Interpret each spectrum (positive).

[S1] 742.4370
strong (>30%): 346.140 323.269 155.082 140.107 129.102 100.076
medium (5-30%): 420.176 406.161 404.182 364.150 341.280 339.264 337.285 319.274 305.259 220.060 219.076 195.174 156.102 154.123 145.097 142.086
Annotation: Likely formula C39H59N5O9 ([M+H]+, ion C39H60N5O9+). tR 8.0 min.
Peaks:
100.076 C5H10NO+
129.102 C6H13N2O+
140.107 C8H14NO+
142.086 C7H12NO2+
145.097 C6H13N2O2+
154.123 C9H16NO+
155.082 C7H11N2O2+
156.102 C8H14NO2+
195.174 C13H23O+
219.076 C11H11N2O3+
220.060 C11H10NO4+
305.259 C19H33N2O+
319.274 C20H35N2O+
323.269 C19H35N2O2+
337.285 C20H37N2O2+
339.264 C19H35N2O3+
341.280 C19H37N2O3+
346.140 C17H20N3O5+
364.150 C17H22N3O6+
404.182 C20H26N3O6+
420.176 C20H26N3O7+

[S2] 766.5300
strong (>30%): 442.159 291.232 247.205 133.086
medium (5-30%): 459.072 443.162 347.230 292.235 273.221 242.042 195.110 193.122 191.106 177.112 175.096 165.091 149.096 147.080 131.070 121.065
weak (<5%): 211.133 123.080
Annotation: [M+NH4]+ of C39H72O13; a weak lead is CCCCCCCCCc1ccc(OCCOCCOCCOCCOCCOCCOCCOCCOCCOCCOCCOCCO)cc1 or something close to it. Class: Phenol ethers. tR 7.6 min.
Peaks:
121.065 C8H9O+
123.080 C8H11O+
131.070 C6H11O3+
133.086 C6H13O3+
147.080 C10H11O+
149.096 C10H13O+
165.091 C10H13O2+
175.096 C8H15O4+
177.112 C8H17O4+
191.106 C12H15O2+
193.122 C12H17O2+
211.133 C12H19O3+
242.042 C10H10O7+•
247.205 C17H27O+
273.221 C19H29O+
291.232 C19H31O2+
Candidates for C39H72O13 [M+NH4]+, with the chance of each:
CCCCCCCCCc1ccc(OCCOCCOCCOCCOCCOCCOCCOCCOCCOCCOCCOCCO)cc1 (0.36)
CCC(C)CCC(CC)c1ccc(OCCOCCOCCOCCOCCOCCOCCOCCOCCOCCOCCOCCO)cc1 (0.04)
CCCCCCC(C)(C)c1ccc(OCCOCCOCCOCCOCCOCCOCCOCCOCCOCCOCCOCCO)cc1 (0.03)
none of these (0.57)

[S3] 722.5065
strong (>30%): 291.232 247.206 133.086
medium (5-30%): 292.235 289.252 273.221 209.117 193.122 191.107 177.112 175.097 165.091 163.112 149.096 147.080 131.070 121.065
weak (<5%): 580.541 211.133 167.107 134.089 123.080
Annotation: [M+NH4]+ of C37H68O12; a weak lead is CCCCCCCCCc1ccc(OCCOCCOCCOCCOCCOCCOCCOCCOCCOCCOCCO)cc1 or something close to it. Class: Phenol ethers. tR 7.7 min.
Peaks:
121.065 C8H9O+
123.080 C8H11O+
131.070 C6H11O3+
133.086 C6H13O3+
147.080 C10H11O+
149.096 C10H13O+
163.112 C11H15O+
165.091 C10H13O2+
167.107 C10H15O2+
175.097 C8H15O4+
177.112 C8H17O4+
191.107 C12H15O2+
193.122 C12H17O2+
209.117 C12H17O3+
211.133 C12H19O3+
247.206 C17H27O+
273.221 C19H29O+
289.252 C20H33O+
291.232 C19H31O2+
Candidates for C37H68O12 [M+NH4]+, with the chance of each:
CCCCCCCCCc1ccc(OCCOCCOCCOCCOCCOCCOCCOCCOCCOCCOCCO)cc1 (0.39)
CCCCCCC(C)(C)c1ccc(OCCOCCOCCOCCOCCOCCOCCOCCOCCOCCOCCO)cc1 (0.05)
CCC(C)CCC(CC)c1ccc(OCCOCCOCCOCCOCCOCCOCCOCCOCCOCCOCCO)cc1 (0.05)
CCCCCC(C)(CC)c1ccc(OCCOCCOCCOCCOCCOCCOCCOCCOCCOCCOCCO)cc1 (0.04)
none of these (0.47)

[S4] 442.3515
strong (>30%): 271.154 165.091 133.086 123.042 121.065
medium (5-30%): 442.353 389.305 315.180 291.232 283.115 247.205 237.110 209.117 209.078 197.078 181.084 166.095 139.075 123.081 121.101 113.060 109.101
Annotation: Likely formula C25H44O5 ([M+NH4]+, ion C25H48NO5+). tR 7.8 min.
Peaks:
109.101 C8H13+
113.060 C6H9O2+
121.065 C8H9O+
121.101 C9H13+
123.081 C8H11O+
139.075 C8H11O2+
165.091 C10H13O2+
209.117 C12H17O3+
271.154 C14H23O5+ (loss of C11H25N)
389.305 C25H41O3+ (loss of 2 H2O + NH3)
442.353 C25H48NO5+ (precursor)

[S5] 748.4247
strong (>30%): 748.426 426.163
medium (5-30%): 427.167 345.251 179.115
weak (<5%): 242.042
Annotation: Likely formula C39H59N5O8 ([M+Na]+, ion C39H59N5NaO8+). Another ion of the same compound would help confirm this. tR 7.9 min.
Peaks:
179.115 C8H16N2NaO+
242.042 C11H9NNaO4+
748.426 C39H59N5NaO8+ (precursor)

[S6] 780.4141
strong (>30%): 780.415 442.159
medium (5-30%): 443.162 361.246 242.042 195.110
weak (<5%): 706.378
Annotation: Ion formula probably C39H59N5NaO10+. Class: Carboxylic acids and derivatives. tR 7.9 min.
Peaks:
195.110 C8H16N2NaO2+
242.042 C11H9NNaO4+
780.415 C39H59N5NaO10+ (precursor)
Candidates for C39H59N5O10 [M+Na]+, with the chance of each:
CCCCCCCCCC(OC(=O)C(CCCCN(O)C(C)=O)NC(=O)c1nc(-c2ccccc2OC)oc1C)C(C)C(=O)NC1CCCCN(O)C1=O (in silico) (0.13)
CCCCCCCCCC(OC(=O)C(CCCCCN(O)C(C)=O)NC(=O)c1nc(-c2ccccc2O)oc1C)C(C)C(=O)NC1CCCCN(O)C1=O (in silico) (0.05)
none of these (0.82)

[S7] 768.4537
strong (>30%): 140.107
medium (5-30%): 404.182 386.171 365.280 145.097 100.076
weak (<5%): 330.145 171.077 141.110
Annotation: Ion formula probably C41H62N5O9+. A better scan would help confirm this. tR 8.0 min.
Peaks:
100.076 C5H10NO+
140.107 C8H14NO+
145.097 C6H13N2O2+
171.077 C7H11N2O3+
365.280 C21H37N2O3+
386.171 C20H24N3O5+
404.182 C20H26N3O6+

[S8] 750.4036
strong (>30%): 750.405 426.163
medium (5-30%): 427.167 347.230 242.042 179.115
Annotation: Ion formula probably C38H57N5NaO9+. A better scan would help confirm this. tR 7.6 min.
Peaks:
179.115 C8H16N2NaO+
242.042 C11H9NNaO4+
750.405 C38H57N5NaO9+ (precursor)

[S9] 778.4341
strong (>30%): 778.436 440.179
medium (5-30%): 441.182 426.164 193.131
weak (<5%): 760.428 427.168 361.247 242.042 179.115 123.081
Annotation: Ion formula probably C40H61N5NaO9+. Another ion of the same compound would help confirm this. tR 8.0 min.
Peaks:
123.081 C8H11O+
179.115 C8H16N2NaO+
193.131 C9H18N2NaO+
778.436 C40H61N5NaO9+ (precursor)

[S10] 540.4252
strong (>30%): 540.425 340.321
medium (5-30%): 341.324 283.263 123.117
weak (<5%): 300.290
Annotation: Likely formula C31H57NO6 ([M+H]+, ion C31H58NO6+). Class: Fatty Acyls. tR 7.6 min.
Peaks:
123.117 C9H15+
283.263 C18H35O2+
340.321 C21H42NO2+
540.425 C31H58NO6+ (precursor)
Candidates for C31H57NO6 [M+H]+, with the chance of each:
CCCCCCCCCCCCCCCC(=O)OCCN1C(C)(C)CC(OC(=O)CCC(=O)O)CC1(C)C (in silico) (0.23)
none of these (0.77)

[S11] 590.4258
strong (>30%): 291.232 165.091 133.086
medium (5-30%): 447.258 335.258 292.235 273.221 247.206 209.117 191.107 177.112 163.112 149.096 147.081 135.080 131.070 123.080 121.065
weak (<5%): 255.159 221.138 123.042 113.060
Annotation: [M+NH4]+ of C31H56O9; a weak lead is CCCCCCCCCc1ccc(OCCOCCOCCOCCOCCOCCOCCOCCO)cc1 or something close to it. tR 7.8 min.
Peaks:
121.065 C8H9O+
123.080 C8H11O+
131.070 C6H11O3+
135.080 C9H11O+
147.081 C10H11O+
149.096 C10H13O+
163.112 C11H15O+
165.091 C10H13O2+
191.107 C12H15O2+
209.117 C12H17O3+
247.206 C17H27O+
273.221 C19H29O+
291.232 C19H31O2+
447.258 C22H39O9+ (loss of C9H21N)
Candidates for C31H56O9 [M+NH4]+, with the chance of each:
CCCCCCCCCc1ccc(OCCOCCOCCOCCOCCOCCOCCOCCO)cc1 (0.32)
CCCCCCC(C)(C)c1ccc(OCCOCCOCCOCCOCCOCCOCCOCCO)cc1 (0.06)
CCC(C)CCC(CC)c1ccc(OCCOCCOCCOCCOCCOCCOCCOCCO)cc1 (0.04)
CCCCC(CCCC)c1ccc(OCCOCCOCCOCCOCCOCCOCCOCCO)cc1 (0.04)
CCCCCC(C)(CC)c1ccc(OCCOCCOCCOCCOCCOCCOCCOCCO)cc1 (0.03)
none of these (0.51)

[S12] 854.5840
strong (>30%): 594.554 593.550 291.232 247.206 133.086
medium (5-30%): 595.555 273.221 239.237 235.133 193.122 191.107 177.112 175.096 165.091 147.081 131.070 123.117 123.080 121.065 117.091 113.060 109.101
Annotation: [M+NH4]+ of C43H80O15, probably CCCCCCCCCc1ccc(OCCOCCOCCOCCOCCOCCOCCOCCOCCOCCOCCOCCOCCOCCO)cc1. tR 7.6 min.
Peaks:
109.101 C8H13+
113.060 C6H9O2+
117.091 C6H13O2+
121.065 C8H9O+
123.080 C8H11O+
123.117 C9H15+
131.070 C6H11O3+
133.086 C6H13O3+ (*CCOCCOCCO)
147.081 C10H11O+
165.091 C10H13O2+
175.096 C8H15O4+
177.112 C8H17O4+ (*CCOCCOCCOCCO)
191.107 C12H15O2+
193.122 C12H17O2+
235.133 C14H19O3+
239.237 C16H31O+
247.206 C17H27O+ (*CCOc1ccc(CCCCCCCCC)cc1)
273.221 C19H29O+
291.232 C19H31O2+ (*CCOCCOc1ccc(CCCCCCCCC)cc1)
593.550 C38H73O4+
Candidates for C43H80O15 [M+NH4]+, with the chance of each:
CCCCCCCCCc1ccc(OCCOCCOCCOCCOCCOCCOCCOCCOCCOCCOCCOCCOCCOCCO)cc1 (0.70)
none of these (0.30)

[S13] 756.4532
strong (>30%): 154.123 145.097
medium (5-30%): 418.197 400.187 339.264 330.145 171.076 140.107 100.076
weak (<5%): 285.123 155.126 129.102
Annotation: Likely formula C40H61N5O9 ([M+H]+, ion C40H62N5O9+). A better scan would help confirm this. tR 8.0 min.
Peaks:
100.076 C5H10NO+
129.102 C6H13N2O+
140.107 C8H14NO+
145.097 C6H13N2O2+
154.123 C9H16NO+
171.076 C7H11N2O3+
285.123 C16H17N2O3+
330.145 C17H20N3O4+
339.264 C19H35N2O3+
400.187 C21H26N3O5+
418.197 C21H28N3O6+

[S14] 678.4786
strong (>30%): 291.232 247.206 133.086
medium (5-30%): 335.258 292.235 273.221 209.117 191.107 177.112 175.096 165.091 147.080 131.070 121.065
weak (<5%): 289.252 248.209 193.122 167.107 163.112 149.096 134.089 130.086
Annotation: [M+NH4]+ of C35H64O11; a weak lead is CCCCCCCCCc1ccc(OCCOCCOCCOCCOCCOCCOCCOCCOCCOCCO)cc1 or something close to it. Class: Phenol ethers. tR 7.7 min.
Peaks:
121.065 C8H9O+
131.070 C6H11O3+
133.086 C6H13O3+
147.080 C10H11O+
149.096 C10H13O+
165.091 C10H13O2+
175.096 C8H15O4+
177.112 C8H17O4+
191.107 C12H15O2+
193.122 C12H17O2+
209.117 C12H17O3+
247.206 C17H27O+
273.221 C19H29O+
289.252 C20H33O+
291.232 C19H31O2+
335.258 C21H35O3+
Candidates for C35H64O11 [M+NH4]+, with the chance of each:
CCCCCCCCCc1ccc(OCCOCCOCCOCCOCCOCCOCCOCCOCCOCCO)cc1 (0.34)
CC(C)CC(C)CC(C)c1ccc(OCCOCCOCCOCCOCCOCCOCCOCCOCCOCCO)cc1 (0.06)
CCC(C)CCC(CC)c1ccc(OCCOCCOCCOCCOCCOCCOCCOCCOCCOCCO)cc1 (0.06)
CCCCCCC(C)(C)c1ccc(OCCOCCOCCOCCOCCOCCOCCOCCOCCOCCO)cc1 (0.04)
CC(C)CCCCCCc1ccc(OCCOCCOCCOCCOCCOCCOCCOCCOCCOCCO)cc1 (0.03)
none of these (0.47)

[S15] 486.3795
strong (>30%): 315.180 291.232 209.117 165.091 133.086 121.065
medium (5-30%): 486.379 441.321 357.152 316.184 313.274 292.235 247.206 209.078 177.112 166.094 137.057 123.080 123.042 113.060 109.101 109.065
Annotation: Ion formula probably C27H52NO6+. tR 7.8 min.
Peaks:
109.065 C7H9O+
109.101 C8H13+
113.060 C6H9O2+
121.065 C8H9O+
123.080 C8H11O+
165.091 C10H13O2+
209.117 C12H17O3+
247.206 C17H27O+
313.274 C19H37O3+ (loss of C8H15NO3)
315.180 C16H27O6+ (loss of C11H25N)
441.321 C25H45O6+ (loss of C2H7N)
486.379 C27H52NO6+ (precursor)

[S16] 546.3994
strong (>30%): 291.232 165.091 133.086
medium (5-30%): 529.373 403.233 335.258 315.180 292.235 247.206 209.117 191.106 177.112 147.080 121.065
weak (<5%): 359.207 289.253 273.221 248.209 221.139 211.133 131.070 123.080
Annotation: [M+NH4]+ of C29H52O8; a weak lead is CCCCCCCCCc1ccc(OCCOCCOCCOCCOCCOCCOCCO)cc1 or something close to it. tR 7.7 min.
Peaks:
121.065 C8H9O+
123.080 C8H11O+
131.070 C6H11O3+
147.080 C10H11O+
165.091 C10H13O2+
191.106 C12H15O2+
209.117 C12H17O3+
247.206 C17H27O+
289.253 C20H33O+
291.232 C19H31O2+
315.180 C16H27O6+
359.207 C18H31O7+ (loss of C11H25NO)
403.233 C20H35O8+ (loss of C9H21N)
529.373 C29H53O8+ (loss of NH3)
Candidates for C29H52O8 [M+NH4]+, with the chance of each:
CCCCCCCCCc1ccc(OCCOCCOCCOCCOCCOCCOCCO)cc1 (0.21)
CCCCCCC(C)(C)c1ccc(OCCOCCOCCOCCOCCOCCOCCO)cc1 (0.17)
none of these (0.62)

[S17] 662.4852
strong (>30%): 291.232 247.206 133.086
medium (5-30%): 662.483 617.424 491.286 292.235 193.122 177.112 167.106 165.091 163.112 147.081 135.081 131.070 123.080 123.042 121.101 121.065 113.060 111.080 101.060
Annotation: Tentative formulas, best first: C35H68NO10+ 0.50. The first would be C35H64O10 as [M+NH4]+. Assuming C35H68NO10+: fragments: 617.424 C33H61O10+, 491.286 C24H43O10+, 291.232 C19H31O2+, 247.206 C17H27O+, 193.122 C12H17O2+, 167.106 C10H15O2+, 165.091 C10H13O2+, 163.112 C11H15O+, 147.081 C10H11O+, 135.081 C9H11O+, 131.070 C6H11O3+, 123.080 C8H11O+, 121.101 C9H13+, 121.065 C8H9O+, 113.060 C6H9O2+, 111.080 C7H11O+, 101.060 C5H9O2+. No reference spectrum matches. tR 7.7 min.

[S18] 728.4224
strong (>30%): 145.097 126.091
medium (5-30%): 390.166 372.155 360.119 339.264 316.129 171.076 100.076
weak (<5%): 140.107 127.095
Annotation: Ion formula probably C38H58N5O9+. tR 7.7 min.
Peaks:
100.076 C5H10NO+
126.091 C7H12NO+
140.107 C8H14NO+
145.097 C6H13N2O2+
171.076 C7H11N2O3+
316.129 C16H18N3O4+
339.264 C19H35N2O3+
360.119 C17H18N3O6+
372.155 C19H22N3O5+
390.166 C19H24N3O6+

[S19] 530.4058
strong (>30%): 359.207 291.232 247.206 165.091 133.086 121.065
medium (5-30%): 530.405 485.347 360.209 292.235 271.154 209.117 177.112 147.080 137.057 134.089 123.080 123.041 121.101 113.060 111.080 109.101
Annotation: Losses from the precursor: C2H7N to 485.347. Tentative formulas, best first: C29H56NO7+ 0.57. Assuming C29H56NO7+: peaks explained: 485.347 C27H49O7+, 359.207 C18H31O7+, 291.232 C19H31O2+, 271.154 C14H23O5+, 247.206 C17H27O+, 209.117 C12H17O3+, 165.091 C10H13O2+, 147.080 C10H11O+, 123.080 C8H11O+, 121.101 C9H13+, 121.065 C8H9O+, 113.060 C6H9O2+, 111.080 C7H11O+, 109.101 C8H13+. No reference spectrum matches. tR 7.7 min.

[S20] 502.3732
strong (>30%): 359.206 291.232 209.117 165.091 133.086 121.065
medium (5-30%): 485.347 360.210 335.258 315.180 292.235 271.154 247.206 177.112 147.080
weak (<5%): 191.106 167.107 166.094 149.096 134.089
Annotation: [M+NH4]+ of C27H48O7; a weak lead is CCCCCCCCCc1ccc(OCCOCCOCCOCCOCCOCCO)cc1 or something close to it. Class: Benzene and substituted derivatives. tR 7.7 min.
Peaks:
121.065 C8H9O+
147.080 C10H11O+
165.091 C10H13O2+
191.106 C12H15O2+
209.117 C12H17O3+
247.206 C17H27O+
271.154 C14H23O5+
315.180 C16H27O6+ (loss of C11H25NO)
359.206 C18H31O7+ (loss of C9H21N)
485.347 C27H49O7+ (loss of NH3)
Candidates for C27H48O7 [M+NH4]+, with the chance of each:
CCCCCCCCCc1ccc(OCCOCCOCCOCCOCCOCCO)cc1 (0.37)
CCCCCCC(C)(C)c1ccc(OCCOCCOCCOCCOCCOCCO)cc1 (0.29)
CCC(C)CCC(CC)c1ccc(OCCOCCOCCOCCOCCOCCO)cc1 (0.04)
none of these (0.30)

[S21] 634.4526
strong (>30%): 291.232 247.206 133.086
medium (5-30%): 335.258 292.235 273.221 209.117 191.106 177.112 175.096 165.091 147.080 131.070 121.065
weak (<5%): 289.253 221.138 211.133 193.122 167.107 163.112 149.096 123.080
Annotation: Tentatively Nonoxynol-9, CCCCCCCCCc1ccc(OCCOCCOCCOCCOCCOCCOCCOCCOCCO)cc1 (C33H60O10, [M+NH4]+). Class: Phenol ethers. tR 7.7 min.
Peaks:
121.065 C8H9O+
131.070 C6H11O3+
133.086 C6H13O3+
147.080 C10H11O+
149.096 C10H13O+
165.091 C10H13O2+
175.096 C8H15O4+
177.112 C8H17O4+
191.106 C12H15O2+
193.122 C12H17O2+
209.117 C12H17O3+
211.133 C12H19O3+
247.206 C17H27O+
273.221 C19H29O+
289.253 C20H33O+
291.232 C19H31O2+
335.258 C21H35O3+
Candidates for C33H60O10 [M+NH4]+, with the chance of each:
Nonoxynol-9, CCCCCCCCCc1ccc(OCCOCCOCCOCCOCCOCCOCCOCCOCCO)cc1 (0.65)
CCC(C)CC(C)(CC)c1ccc(OCCOCCOCCOCCOCCOCCOCCOCCOCCO)cc1 (0.06)
CCC(C)CCC(CC)c1ccc(OCCOCCOCCOCCOCCOCCOCCOCCOCCO)cc1 (0.05)
CCCCCCC(C)(C)c1ccc(OCCOCCOCCOCCOCCOCCOCCOCCOCCO)cc1 (0.04)
none of these (0.20)

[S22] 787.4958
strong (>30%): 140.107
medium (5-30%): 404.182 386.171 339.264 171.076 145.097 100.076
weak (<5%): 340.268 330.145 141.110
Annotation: Ion formula probably C45H71O11+. A better scan would help confirm this. Some main peaks are unassigned, so the spectrum may be mixed. tR 7.8 min.

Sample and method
Sample origin: Streptomyces sp.
MS platform: Q Exactive
Run details: extract: methanol; medium: ISP-2 agar; material: culture extract; time: 14 days; method: C18 reversed phase, positive mode DDA, Q Exactive
Dataset: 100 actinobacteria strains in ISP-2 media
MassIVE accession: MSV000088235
